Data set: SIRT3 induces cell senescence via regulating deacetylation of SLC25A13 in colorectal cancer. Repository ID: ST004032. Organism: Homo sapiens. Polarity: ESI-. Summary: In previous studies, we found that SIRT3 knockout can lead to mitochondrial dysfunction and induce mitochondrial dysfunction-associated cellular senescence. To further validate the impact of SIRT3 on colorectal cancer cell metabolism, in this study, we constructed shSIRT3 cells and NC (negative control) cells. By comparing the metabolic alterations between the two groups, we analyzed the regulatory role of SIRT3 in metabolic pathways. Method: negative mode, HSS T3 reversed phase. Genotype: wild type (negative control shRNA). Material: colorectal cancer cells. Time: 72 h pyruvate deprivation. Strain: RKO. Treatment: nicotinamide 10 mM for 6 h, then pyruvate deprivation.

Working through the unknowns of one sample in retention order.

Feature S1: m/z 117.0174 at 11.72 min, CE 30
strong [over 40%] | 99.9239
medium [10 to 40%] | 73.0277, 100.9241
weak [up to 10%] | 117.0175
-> Likely inorganic or metal-containing ion. The spectrum may be mixed.

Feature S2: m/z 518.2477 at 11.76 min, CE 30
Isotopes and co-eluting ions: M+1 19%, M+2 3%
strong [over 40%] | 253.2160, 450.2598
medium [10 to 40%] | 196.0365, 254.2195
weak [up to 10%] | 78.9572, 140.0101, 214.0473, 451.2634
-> Tentatively the lipid LPE 16:1 (C21H42NO7P, [M-H+HCOONa]-). Another ion of the same compound would help confirm this.

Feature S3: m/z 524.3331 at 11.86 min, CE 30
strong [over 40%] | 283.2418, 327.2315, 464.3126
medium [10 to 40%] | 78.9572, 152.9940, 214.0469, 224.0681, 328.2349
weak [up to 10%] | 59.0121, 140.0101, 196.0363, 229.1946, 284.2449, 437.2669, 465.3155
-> The ion is C25H51NO8P-. A better scan would help confirm this. The spectrum may be mixed.

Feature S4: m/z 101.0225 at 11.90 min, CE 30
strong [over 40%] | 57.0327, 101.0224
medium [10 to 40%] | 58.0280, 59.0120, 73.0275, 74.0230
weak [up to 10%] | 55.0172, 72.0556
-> Neutral losses: CO to 73.0275, C2H2O to 59.0120, CO2 to 57.0327. The spectrum may be mixed.

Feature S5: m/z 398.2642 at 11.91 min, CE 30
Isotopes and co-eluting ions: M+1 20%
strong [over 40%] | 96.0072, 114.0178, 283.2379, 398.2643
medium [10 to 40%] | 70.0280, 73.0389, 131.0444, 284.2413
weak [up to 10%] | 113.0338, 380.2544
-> The ion is C20H36N3O5-. A better scan would help confirm this.

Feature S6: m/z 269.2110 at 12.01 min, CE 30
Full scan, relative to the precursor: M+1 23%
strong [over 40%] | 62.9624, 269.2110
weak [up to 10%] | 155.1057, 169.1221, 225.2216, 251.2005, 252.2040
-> Neutral losses: H2O to 251.2005. Fragments: 251.2005 C16H27O2-, 155.1057 C9H15O2-. The ion is C16H29O3-.

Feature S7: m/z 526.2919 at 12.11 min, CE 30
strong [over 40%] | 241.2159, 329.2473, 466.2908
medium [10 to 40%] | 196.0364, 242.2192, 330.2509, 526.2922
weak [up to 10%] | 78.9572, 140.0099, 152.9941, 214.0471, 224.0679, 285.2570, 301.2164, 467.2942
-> Probably LPE 22:5, C27H46NO7P, as [M-H]-. A better scan would help confirm this. The spectrum may be mixed.

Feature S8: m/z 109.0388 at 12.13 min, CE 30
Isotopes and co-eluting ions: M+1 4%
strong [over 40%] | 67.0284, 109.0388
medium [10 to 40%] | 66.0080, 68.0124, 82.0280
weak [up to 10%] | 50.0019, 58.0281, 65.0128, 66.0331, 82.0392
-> Neutral losses: HCN to 82.0280, C2H2O to 67.0284.

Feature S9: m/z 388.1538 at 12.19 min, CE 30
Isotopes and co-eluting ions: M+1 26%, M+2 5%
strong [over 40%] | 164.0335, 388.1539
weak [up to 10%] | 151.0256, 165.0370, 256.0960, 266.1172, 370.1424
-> C24H22NO4-; most likely C24H23NO4 as [M-H]-. No structure assigned. A better scan would help confirm this.

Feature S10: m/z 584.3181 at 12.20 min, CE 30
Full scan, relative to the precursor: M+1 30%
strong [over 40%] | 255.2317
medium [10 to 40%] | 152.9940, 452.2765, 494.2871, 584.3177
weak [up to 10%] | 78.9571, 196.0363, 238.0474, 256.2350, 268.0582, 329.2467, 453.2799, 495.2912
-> Neutral losses: C5H8O4 to 452.2765. Fragments: 268.0582 C8H15NO7P-, 255.2317 C16H31O2-, 238.0474 C7H13NO6P-, 196.0363 C5H11NO5P-, 152.9940 C3H6O5P-. C26H51NO11P-; most likely C26H52NO11P as [M-H]-. No structure assigned.
Ranked candidates for C26H52NO11P [M-H]-: CCCCCCCCCCCCCCCC(=O)OCC(COP(=O)(O)OCCN)OC1OCC(O)C(O)C1O (in silico), p=0.11 | not listed, p=0.89

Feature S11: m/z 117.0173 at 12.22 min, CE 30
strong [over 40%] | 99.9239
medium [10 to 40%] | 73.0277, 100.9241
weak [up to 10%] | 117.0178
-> Likely inorganic or metal-containing ion. The spectrum may be mixed.

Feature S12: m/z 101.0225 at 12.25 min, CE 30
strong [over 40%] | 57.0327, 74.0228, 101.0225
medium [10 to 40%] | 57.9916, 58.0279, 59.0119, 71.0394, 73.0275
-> Neutral losses: CO to 73.0275, CO2 to 57.0327. The spectrum may be mixed.

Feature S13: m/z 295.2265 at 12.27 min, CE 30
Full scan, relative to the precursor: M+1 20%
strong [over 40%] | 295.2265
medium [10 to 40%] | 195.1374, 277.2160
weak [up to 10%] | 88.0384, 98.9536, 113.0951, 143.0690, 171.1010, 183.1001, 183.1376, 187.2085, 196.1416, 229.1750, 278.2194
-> Neutral losses: H2O to 277.2160. Tentatively the lipid FA 18:2;O (C18H32O3, [M-H]-).

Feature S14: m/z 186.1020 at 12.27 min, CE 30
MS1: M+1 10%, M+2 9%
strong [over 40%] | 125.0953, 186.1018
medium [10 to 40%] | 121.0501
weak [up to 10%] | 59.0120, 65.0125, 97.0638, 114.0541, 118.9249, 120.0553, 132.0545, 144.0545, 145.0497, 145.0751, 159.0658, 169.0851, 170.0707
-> No annotation.

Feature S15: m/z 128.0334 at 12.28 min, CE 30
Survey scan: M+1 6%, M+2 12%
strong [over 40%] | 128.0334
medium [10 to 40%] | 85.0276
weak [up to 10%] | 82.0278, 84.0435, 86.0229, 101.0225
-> Neutral losses: HCN to 101.0225, HNCO to 85.0276.
